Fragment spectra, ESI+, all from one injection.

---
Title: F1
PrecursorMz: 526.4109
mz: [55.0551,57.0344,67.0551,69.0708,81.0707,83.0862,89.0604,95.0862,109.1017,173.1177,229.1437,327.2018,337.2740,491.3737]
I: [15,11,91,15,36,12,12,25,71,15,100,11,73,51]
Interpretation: Tentative composition C30H56NO6+. Energy setting: 27.5.
Peaks: m/z 55.0551 C4H7+ | m/z 57.0344 C3H5O+ | m/z 67.0551 C5H7+ | m/z 69.0708 C5H9+ | m/z 81.0707 C6H9+ | m/z 83.0862 C6H11+ | m/z 95.0862 C7H11+ | m/z 109.1017 C8H13+ | m/z 173.1177 C9H17O3+ | m/z 229.1437 C12H21O4+ | m/z 337.2740 C21H37O3+ | m/z 491.3737 C30H51O5+ (H2O + NH3 lost)

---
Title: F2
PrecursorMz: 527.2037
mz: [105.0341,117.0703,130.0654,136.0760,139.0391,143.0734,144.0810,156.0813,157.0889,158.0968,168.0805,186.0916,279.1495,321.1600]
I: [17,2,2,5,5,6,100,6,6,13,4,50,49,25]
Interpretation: By mass alone: 158.0968 C11H12N+, 156.0813 C11H10N+, 144.0810 C10H10N+, 136.0760 C8H10NO+. Formula candidates: C27H31N2O9+ (95% of fragment height). Energy setting: 27.5.

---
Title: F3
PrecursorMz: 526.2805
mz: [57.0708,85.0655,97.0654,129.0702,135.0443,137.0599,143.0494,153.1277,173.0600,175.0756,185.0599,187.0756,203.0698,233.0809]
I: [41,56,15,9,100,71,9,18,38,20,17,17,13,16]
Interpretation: Tentative composition C30H40NO7+. Confidence 0.59. Energy setting: 27.5.
Peaks: m/z 57.0708 C4H9+ | m/z 85.0655 C5H9O+ | m/z 97.0654 C6H9O+ | m/z 129.0702 C10H9+ | m/z 135.0443 C8H7O2+ | m/z 137.0599 C8H9O2+ | m/z 143.0494 C10H7O+ | m/z 153.1277 C10H17O+ | m/z 173.0600 C11H9O2+ | m/z 175.0756 C11H11O2+ | m/z 185.0599 C12H9O2+ | m/z 187.0756 C12H11O2+ | m/z 203.0698 C12H11O3+ | m/z 233.0809 C13H13O4+

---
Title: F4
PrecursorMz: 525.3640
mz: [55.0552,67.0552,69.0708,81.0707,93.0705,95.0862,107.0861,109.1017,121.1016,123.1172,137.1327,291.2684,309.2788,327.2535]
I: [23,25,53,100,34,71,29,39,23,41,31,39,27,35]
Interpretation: By mass alone: 137.1327 C10H17+, 123.1172 C9H15+, 121.1016 C9H13+, 109.1017 C8H13+, 107.0861 C8H11+, 95.0862 C7H11+, 93.0705 C7H9+. Energy setting: 27.5.

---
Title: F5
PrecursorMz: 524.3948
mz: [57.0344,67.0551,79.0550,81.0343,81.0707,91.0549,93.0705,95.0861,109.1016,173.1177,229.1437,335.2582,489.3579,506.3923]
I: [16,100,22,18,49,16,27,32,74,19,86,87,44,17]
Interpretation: Tentative composition C30H54NO6+. Energy setting: 27.5.
Peaks: m/z 57.0344 C3H5O+ | m/z 67.0551 C5H7+ | m/z 79.0550 C6H7+ | m/z 81.0343 C5H5O+ | m/z 81.0707 C6H9+ | m/z 91.0549 C7H7+ | m/z 93.0705 C7H9+ | m/z 95.0861 C7H11+ | m/z 109.1016 C8H13+ | m/z 173.1177 C9H17O3+ | m/z 229.1437 C12H21O4+ | m/z 335.2582 C21H35O3+ | m/z 489.3579 C30H49O5+ (H2O + NH3 lost)

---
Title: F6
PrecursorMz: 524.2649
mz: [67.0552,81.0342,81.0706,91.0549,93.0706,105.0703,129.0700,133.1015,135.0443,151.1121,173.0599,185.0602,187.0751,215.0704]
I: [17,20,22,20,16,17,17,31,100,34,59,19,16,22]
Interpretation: Tentative composition C30H38NO7+. Confidence 0.57. Energy setting: 27.5.
Peaks: m/z 67.0552 C5H7+ | m/z 81.0342 C5H5O+ | m/z 81.0706 C6H9+ | m/z 91.0549 C7H7+ | m/z 93.0706 C7H9+ | m/z 105.0703 C8H9+ | m/z 129.0700 C10H9+ | m/z 133.1015 C10H13+ | m/z 135.0443 C8H7O2+ | m/z 151.1121 C10H15O+ | m/z 173.0599 C11H9O2+ | m/z 185.0602 C12H9O2+ | m/z 187.0751 C12H11O2+ | m/z 215.0704 C13H11O3+

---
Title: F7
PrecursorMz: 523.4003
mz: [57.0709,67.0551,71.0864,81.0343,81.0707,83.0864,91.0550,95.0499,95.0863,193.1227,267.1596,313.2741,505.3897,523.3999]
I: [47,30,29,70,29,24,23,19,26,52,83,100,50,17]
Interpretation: Ion C31H55O6+, likely [M+H]+ of C31H54O6; structure open. Confidence 0.82. Energy setting: 27.5.
Peaks: m/z 57.0709 C4H9+ | m/z 67.0551 C5H7+ | m/z 71.0864 C5H11+ | m/z 81.0343 C5H5O+ | m/z 81.0707 C6H9+ | m/z 83.0864 C6H11+ | m/z 91.0550 C7H7+ | m/z 95.0499 C6H7O+ | m/z 95.0863 C7H11+ | m/z 193.1227 C12H17O2+ | m/z 267.1596 C15H23O4+ | m/z 313.2741 C19H37O3+ | m/z 505.3897 C31H53O5+ (H2O lost) | m/z 523.3999 C31H55O6+ precursor

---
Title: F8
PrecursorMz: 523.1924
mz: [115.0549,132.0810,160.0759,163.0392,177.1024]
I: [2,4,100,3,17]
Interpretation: Formula candidates: C24H31N2O11+ (100% of fragment height). If C24H31N2O11+: main product ions: 177.1024 C10H13N2O+, 160.0759 C10H10NO+. Energy setting: 27.5.

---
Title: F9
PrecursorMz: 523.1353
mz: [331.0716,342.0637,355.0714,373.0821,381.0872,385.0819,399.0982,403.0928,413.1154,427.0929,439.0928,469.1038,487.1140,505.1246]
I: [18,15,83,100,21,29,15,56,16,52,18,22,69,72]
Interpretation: Ion C26H23N2O10+, likely [M+H]+ of C26H22N2O10; structure open. Confidence 0.78. Energy setting: 27.5.
Peaks: m/z 331.0716 C19H11N2O4+ | m/z 355.0714 C21H11N2O4+ | m/z 373.0821 C21H13N2O5+ | m/z 381.0872 C23H13N2O4+ | m/z 385.0819 C22H13N2O5+ | m/z 399.0982 C23H15N2O5+ | m/z 403.0928 C22H15N2O6+ | m/z 413.1154 C24H17N2O5+ | m/z 427.0929 C24H15N2O6+ (C2H8O4 lost) | m/z 439.0928 C25H15N2O6+ (CH8O4 lost) | m/z 469.1038 C26H17N2O7+ (3 H2O lost) | m/z 487.1140 C26H19N2O8+ (2 H2O lost) | m/z 505.1246 C26H21N2O9+ (H2O lost)

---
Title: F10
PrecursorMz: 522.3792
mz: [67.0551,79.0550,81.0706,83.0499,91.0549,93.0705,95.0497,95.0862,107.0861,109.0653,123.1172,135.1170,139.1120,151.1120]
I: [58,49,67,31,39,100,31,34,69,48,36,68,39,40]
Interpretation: Tentative composition C30H52NO6+. Confidence 0.70. Energy setting: 27.5.
Peaks: m/z 67.0551 C5H7+ | m/z 79.0550 C6H7+ | m/z 81.0706 C6H9+ | m/z 83.0499 C5H7O+ | m/z 91.0549 C7H7+ | m/z 93.0705 C7H9+ | m/z 95.0497 C6H7O+ | m/z 95.0862 C7H11+ | m/z 107.0861 C8H11+ | m/z 109.0653 C7H9O+ | m/z 123.1172 C9H15+ | m/z 135.1170 C10H15+ | m/z 139.1120 C9H15O+ | m/z 151.1120 C10H15O+

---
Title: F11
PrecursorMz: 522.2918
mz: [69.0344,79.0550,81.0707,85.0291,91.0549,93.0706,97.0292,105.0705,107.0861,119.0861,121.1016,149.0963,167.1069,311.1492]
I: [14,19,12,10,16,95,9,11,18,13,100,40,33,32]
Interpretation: Tentative composition C24H44NO11+. This spectrum alone may not be enough to confirm it. Confidence 0.60. Energy setting: 27.5.
Peaks: m/z 69.0344 C4H5O+ | m/z 79.0550 C6H7+ | m/z 81.0707 C6H9+ | m/z 85.0291 C4H5O2+ | m/z 91.0549 C7H7+ | m/z 93.0706 C7H9+ | m/z 97.0292 C5H5O2+ | m/z 105.0705 C8H9+ | m/z 107.0861 C8H11+ | m/z 119.0861 C9H11+ | m/z 121.1016 C9H13+ | m/z 149.0963 C10H13O+ | m/z 167.1069 C10H15O2+

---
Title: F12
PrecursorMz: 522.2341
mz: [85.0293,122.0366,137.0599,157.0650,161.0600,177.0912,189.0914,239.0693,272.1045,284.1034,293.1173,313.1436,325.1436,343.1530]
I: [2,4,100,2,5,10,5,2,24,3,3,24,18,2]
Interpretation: Ion C26H36NO10+, likely [M+NH4]+ of C26H32O10; structure open. Confidence 0.80. Energy setting: 27.5.
Peaks: m/z 137.0599 C8H9O2+ | m/z 161.0600 C10H9O2+ | m/z 177.0912 C11H13O2+ | m/z 189.0914 C12H13O2+ | m/z 272.1045 C16H16O4+• | m/z 313.1436 C19H21O4+ | m/z 325.1436 C20H21O4+

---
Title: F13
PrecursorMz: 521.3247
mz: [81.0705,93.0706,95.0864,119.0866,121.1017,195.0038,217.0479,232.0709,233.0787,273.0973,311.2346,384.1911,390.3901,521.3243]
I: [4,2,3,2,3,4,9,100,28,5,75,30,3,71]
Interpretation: Formula candidates: C26H50O8P+ (80% of fragment height); C31H46NaO5+ (76% of fragment height). Energy setting: 27.5.

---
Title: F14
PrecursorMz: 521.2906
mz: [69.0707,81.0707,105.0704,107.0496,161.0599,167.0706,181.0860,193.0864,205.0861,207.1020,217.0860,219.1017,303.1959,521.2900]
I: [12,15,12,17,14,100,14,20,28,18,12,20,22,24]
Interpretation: Tentative composition C32H41O6+. Confidence 0.57. Energy setting: 27.5.
Peaks: m/z 69.0707 C5H9+ | m/z 81.0707 C6H9+ | m/z 105.0704 C8H9+ | m/z 107.0496 C7H7O+ | m/z 161.0599 C10H9O2+ | m/z 167.0706 C9H11O3+ | m/z 181.0860 C10H13O3+ | m/z 193.0864 C11H13O3+ | m/z 205.0861 C12H13O3+ | m/z 207.1020 C12H15O3+ | m/z 217.0860 C13H13O3+ | m/z 219.1017 C13H15O3+ | m/z 303.1959 C19H27O3+ | m/z 521.2900 C32H41O6+ precursor

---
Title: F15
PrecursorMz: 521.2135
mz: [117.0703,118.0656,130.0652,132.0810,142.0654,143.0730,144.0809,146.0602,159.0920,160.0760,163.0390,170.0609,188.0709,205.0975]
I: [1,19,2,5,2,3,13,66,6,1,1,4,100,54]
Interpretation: Formula candidates: C25H33N2O10+ (100% of fragment height). If C25H33N2O10+: assigned ions: 205.0975 C11H13N2O2+, 188.0709 C11H10NO2+, 170.0609 C11H8NO+, 159.0920 C10H11N2+, 146.0602 C9H8NO+, 144.0809 C10H10N+, 132.0810 C9H10N+, 118.0656 C8H8N+. Energy setting: 27.5.

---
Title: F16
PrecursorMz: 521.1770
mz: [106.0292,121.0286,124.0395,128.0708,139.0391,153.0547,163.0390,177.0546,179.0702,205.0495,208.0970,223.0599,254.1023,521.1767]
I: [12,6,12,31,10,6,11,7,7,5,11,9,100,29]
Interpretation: Formula candidates: C24H29N2O11+ (100% of fragment height). If C24H29N2O11+: fragment formulas: 254.1023 C12H16NO5+, 223.0599 C11H11O5+, 208.0970 C11H14NO3+, 205.0495 C11H9O4+, 179.0702 C10H11O3+, 177.0546 C10H9O3+, 163.0390 C9H7O3+, 153.0547 C8H9O3+, 139.0391 C7H7O3+, 128.0708 C6H10NO2+, 124.0395 C6H6NO2+, 121.0286 C7H5O2+, 106.0292 C6H4NO+. Energy setting: 27.5.

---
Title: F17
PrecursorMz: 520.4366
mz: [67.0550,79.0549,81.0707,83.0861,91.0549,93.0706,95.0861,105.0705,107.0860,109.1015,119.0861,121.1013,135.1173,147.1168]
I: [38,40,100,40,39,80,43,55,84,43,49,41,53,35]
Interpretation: Tentative composition C32H58NO4+. Confidence 0.79. Energy setting: 27.5.
Possible structures for C32H54O4 [M+NH4]+ (probability): C=C1C(=CC=C2CCCC3(C)C2CCC3C(CCCC(C)(C)O)CCCC(C)(C)O)CC(O)CC1O, p=0.14 | not listed, p=0.86
Peaks: m/z 67.0550 C5H7+ | m/z 79.0549 C6H7+ | m/z 81.0707 C6H9+ | m/z 83.0861 C6H11+ | m/z 91.0549 C7H7+ | m/z 93.0706 C7H9+ | m/z 95.0861 C7H11+ | m/z 105.0705 C8H9+ | m/z 107.0860 C8H11+ | m/z 109.1015 C8H13+ | m/z 119.0861 C9H11+ | m/z 121.1013 C9H13+ | m/z 135.1173 C10H15+ | m/z 147.1168 C11H15+

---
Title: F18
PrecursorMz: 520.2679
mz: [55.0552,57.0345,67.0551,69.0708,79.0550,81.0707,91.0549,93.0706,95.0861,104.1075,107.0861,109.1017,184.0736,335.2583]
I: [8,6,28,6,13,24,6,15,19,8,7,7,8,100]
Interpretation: Tentative composition C24H43NO9P+. Confidence 0.78. Energy setting: 27.5.
Peaks: m/z 55.0552 C4H7+ | m/z 57.0345 C3H5O+ | m/z 67.0551 C5H7+ | m/z 69.0708 C5H9+ | m/z 79.0550 C6H7+ | m/z 81.0707 C6H9+ | m/z 91.0549 C7H7+ | m/z 93.0706 C7H9+ | m/z 95.0861 C7H11+ | m/z 104.1075 C5H14NO+ | m/z 107.0861 C8H11+ | m/z 109.1017 C8H13+ | m/z 184.0736 C5H15NO4P+ | m/z 335.2583 C21H35O3+

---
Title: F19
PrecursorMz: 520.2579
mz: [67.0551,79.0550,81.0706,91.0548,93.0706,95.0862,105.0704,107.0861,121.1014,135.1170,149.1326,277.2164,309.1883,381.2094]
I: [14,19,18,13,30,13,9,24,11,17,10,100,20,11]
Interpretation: By mass alone: 149.1326 C11H17+, 135.1170 C10H15+, 121.1014 C9H13+, 107.0861 C8H11+, 105.0704 C8H9+, 95.0862 C7H11+, 93.0706 C7H9+, 91.0548 C7H7+, 81.0706 C6H9+, 79.0550 C6H7+. Formula candidates: C24H42NO9S+ (88% of fragment height). Energy setting: 27.5.

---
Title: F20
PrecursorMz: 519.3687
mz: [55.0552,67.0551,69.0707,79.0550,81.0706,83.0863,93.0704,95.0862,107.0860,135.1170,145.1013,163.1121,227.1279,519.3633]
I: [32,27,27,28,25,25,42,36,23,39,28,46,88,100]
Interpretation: Formula candidates: C31H51O6+ (80% of fragment height). If C31H51O6+: fragment formulas: 227.1279 C12H19O4+, 163.1121 C11H15O+, 145.1013 C11H13+, 135.1170 C10H15+, 107.0860 C8H11+, 95.0862 C7H11+, 93.0704 C7H9+, 83.0863 C6H11+, 81.0706 C6H9+, 79.0550 C6H7+, 69.0707 C5H9+, 67.0551 C5H7+, 55.0552 C4H7+. Energy setting: 27.5.

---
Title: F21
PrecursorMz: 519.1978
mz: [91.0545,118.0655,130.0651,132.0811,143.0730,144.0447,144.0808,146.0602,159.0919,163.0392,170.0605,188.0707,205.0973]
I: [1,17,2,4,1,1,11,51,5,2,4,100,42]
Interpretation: Formula candidates: C25H31N2O10+ (100% of fragment height). If C25H31N2O10+: fragment formulas: 205.0973 C11H13N2O2+, 188.0707 C11H10NO2+, 159.0919 C10H11N2+, 146.0602 C9H8NO+, 144.0808 C10H10N+, 132.0811 C9H10N+, 118.0655 C8H8N+. Energy setting: 27.5.

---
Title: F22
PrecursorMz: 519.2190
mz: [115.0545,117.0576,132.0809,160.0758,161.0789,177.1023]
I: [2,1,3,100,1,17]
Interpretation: Formula candidates: C22H35N2O12+ (95% of fragment height). If C22H35N2O12+: peaks explained: 177.1023 C10H13N2O+, 160.0758 C10H10NO+. Energy setting: 27.5.

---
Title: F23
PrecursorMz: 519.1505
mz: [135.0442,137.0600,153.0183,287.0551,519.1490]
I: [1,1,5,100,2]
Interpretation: Tentative composition C25H27O12+. Confidence 0.81. Energy setting: 27.5.
Possible structures for C25H26O12 [M+H]+ (probability): CCCCOC(=O)C1OC(Oc2c(-c3ccc(O)cc3)oc3cc(O)cc(O)c3c2=O)C(O)C(O)C1O, p=0.13 | CCCCOC1C(C(=O)Oc2c(-c3ccc(O)cc3)oc3cc(O)cc(O)c3c2=O)OC(O)C(O)C1O, p=0.06 | not listed, p=0.81
Peaks: m/z 153.0183 C7H5O4+ | m/z 287.0551 C15H11O6+ | m/z 519.1490 C25H27O12+ precursor

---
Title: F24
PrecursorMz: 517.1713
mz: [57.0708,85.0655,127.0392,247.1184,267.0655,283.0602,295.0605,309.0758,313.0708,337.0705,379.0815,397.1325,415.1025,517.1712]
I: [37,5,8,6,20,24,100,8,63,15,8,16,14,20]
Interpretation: Tentatively Vitexin 2''-O-(2'''-methylbutyryl), CCC(C)C(=O)OC1C(c2c(O)cc(O)c3c(=O)cc(-c4ccc(O)cc4)oc23)OC(CO)C(O)C1O or a related isomer (C26H28O11, [M+H]+). Likely class: Flavonoids. Confidence 0.52. Energy setting: 27.5.
Possible structures for C26H28O11 [M+H]+ (probability): Vitexin 2''-O-(2'''-methylbutyryl), CCC(C)C(=O)OC1C(c2c(O)cc(O)c3c(=O)cc(-c4ccc(O)cc4)oc23)OC(CO)C(O)C1O, p=0.26 | not listed, p=0.74
Peaks: m/z 57.0708 C4H9+ | m/z 85.0655 C5H9O+ | m/z 127.0392 C6H7O3+ | m/z 247.1184 C11H19O6+ | m/z 267.0655 C16H11O4+ | m/z 283.0602 C16H11O5+ | m/z 295.0605 C17H11O5+ | m/z 309.0758 C18H13O5+ | m/z 313.0708 C17H13O6+ | m/z 337.0705 C19H13O6+ | m/z 415.1025 C21H19O9+ | m/z 517.1712 C26H29O11+ precursor

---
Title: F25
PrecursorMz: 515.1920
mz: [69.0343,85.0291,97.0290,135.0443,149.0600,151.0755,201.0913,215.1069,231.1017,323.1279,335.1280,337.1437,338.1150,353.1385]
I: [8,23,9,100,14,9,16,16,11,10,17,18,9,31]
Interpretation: Tentative composition C27H31O10+. Confidence 0.83. Energy setting: 27.5.
Peaks: m/z 69.0343 C4H5O+ | m/z 85.0291 C4H5O2+ | m/z 97.0290 C5H5O2+ | m/z 135.0443 C8H7O2+ | m/z 149.0600 C9H9O2+ | m/z 151.0755 C9H11O2+ | m/z 201.0913 C13H13O2+ | m/z 215.1069 C14H15O2+ | m/z 231.1017 C14H15O3+ | m/z 323.1279 C20H19O4+ | m/z 335.1280 C21H19O4+ | m/z 337.1437 C21H21O4+ | m/z 353.1385 C21H21O5+

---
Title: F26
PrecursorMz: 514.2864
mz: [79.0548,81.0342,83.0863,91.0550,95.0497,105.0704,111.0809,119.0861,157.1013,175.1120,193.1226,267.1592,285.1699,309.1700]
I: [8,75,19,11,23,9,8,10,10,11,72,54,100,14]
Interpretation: Ion C22H44NO12+, likely [M+NH4]+ of C22H40O12; structure open. Confidence 0.96. Energy setting: 27.5.
Peaks: m/z 79.0548 C6H7+ | m/z 81.0342 C5H5O+ | m/z 83.0863 C6H11+ | m/z 91.0550 C7H7+ | m/z 95.0497 C6H7O+ | m/z 105.0704 C8H9+ | m/z 111.0809 C7H11O+ | m/z 119.0861 C9H11+ | m/z 157.1013 C12H13+ | m/z 175.1120 C12H15O+ | m/z 193.1226 C12H17O2+ | m/z 267.1592 C15H23O4+

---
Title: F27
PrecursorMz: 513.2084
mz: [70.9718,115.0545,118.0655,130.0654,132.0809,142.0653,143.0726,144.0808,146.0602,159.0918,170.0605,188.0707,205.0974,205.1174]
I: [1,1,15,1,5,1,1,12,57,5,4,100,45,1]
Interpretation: Formula candidates: C23H33N2O11+ (92% of fragment height). If C23H33N2O11+: main product ions: 205.0974 C11H13N2O2+, 188.0707 C11H10NO2+, 159.0918 C10H11N2+, 146.0602 C9H8NO+, 144.0808 C10H10N+, 132.0809 C9H10N+, 118.0655 C8H8N+. Energy setting: 27.5.

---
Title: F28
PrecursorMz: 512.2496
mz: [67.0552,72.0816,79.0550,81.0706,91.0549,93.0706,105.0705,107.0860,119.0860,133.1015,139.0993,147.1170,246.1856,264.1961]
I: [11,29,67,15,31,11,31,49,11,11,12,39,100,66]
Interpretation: Tentative composition C25H38NO10+. Confidence 0.82. Energy setting: 27.5.
Peaks: m/z 67.0552 C5H7+ | m/z 79.0550 C6H7+ | m/z 81.0706 C6H9+ | m/z 91.0549 C7H7+ | m/z 93.0706 C7H9+ | m/z 105.0705 C8H9+ | m/z 107.0860 C8H11+ | m/z 119.0860 C9H11+ | m/z 133.1015 C10H13+ | m/z 147.1170 C11H15+ | m/z 246.1856 C16H24NO+ | m/z 264.1961 C16H26NO2+

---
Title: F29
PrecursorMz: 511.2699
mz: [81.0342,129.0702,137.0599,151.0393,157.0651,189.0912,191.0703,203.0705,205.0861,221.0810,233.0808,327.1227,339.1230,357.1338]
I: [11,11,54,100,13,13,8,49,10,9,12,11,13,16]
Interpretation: Formula candidates: C30H39O7+ (97% of fragment height). If C30H39O7+: fragment formulas: 357.1338 C20H21O6+, 339.1230 C20H19O5+, 327.1227 C19H19O5+, 233.0808 C13H13O4+, 221.0810 C12H13O4+, 205.0861 C12H13O3+, 203.0705 C12H11O3+, 191.0703 C11H11O3+, 189.0912 C12H13O2+, 157.0651 C11H9O+, 151.0393 C8H7O3+, 137.0599 C8H9O2+, 129.0702 C10H9+, 81.0342 C5H5O+. Energy setting: 27.5.

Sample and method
Study organism: Zanthoxylum armatum
Mass spectrometer: Q Exactive
Data set: Reference metabolome of Zanthoxylum armatum, several tissues, redundant spectra removed
